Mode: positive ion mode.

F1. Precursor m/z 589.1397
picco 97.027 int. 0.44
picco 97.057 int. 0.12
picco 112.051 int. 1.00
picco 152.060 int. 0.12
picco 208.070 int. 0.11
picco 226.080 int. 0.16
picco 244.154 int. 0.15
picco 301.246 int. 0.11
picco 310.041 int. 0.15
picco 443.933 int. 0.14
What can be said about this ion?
Tentative composition C19H26N8O12P+. Estimated probability 0.63. tR 1.2 min.
Peaks:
m/z 112.051 C4H6N3O+
Possible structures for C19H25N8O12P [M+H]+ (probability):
Nc1ccn(C2OC(COP(=O)(O)OC3C(CO)OC(n4cnc5c(=O)[nH]c(N)nc54)C3O)C(O)C2O)c(=O)n1: 0.25
N=c1ccn(C2OC(CO)C(O)C2OP(=O)(O)OCC2OC(n3cnc4c(O)nc(=N)[nH]c43)C(O)C2O)c(O)n1: 0.08
Nc1ccn(C2OC(CO)C(OP(=O)(O)OCC3OC(n4cnc5c(=O)[nH]c(N)nc54)C(O)C3O)C2O)c(=O)n1: 0.07
Nc1ccn(C2OC(COP(=O)(O)OCC3OC(n4cnc5c(=O)[nH]c(N)nc54)C(O)C3O)C(O)C2O)c(=O)n1: 0.06
Nc1ccn(C2OC(COP(=O)(O)OC3C(O)C(CO)OC3n3cnc4c(=O)[nH]c(N)nc43)C(O)C2O)c(=O)n1: 0.06
none of these: 0.48

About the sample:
Study organism: Pseudomonas aeruginosa group
MS platform: maXis
Material: sputum culture in artificial CF medium
Setting: pH 5.5
Health: cystic fibrosis
Project: WinCF pH Experiments
Tags: cystic fibrosis
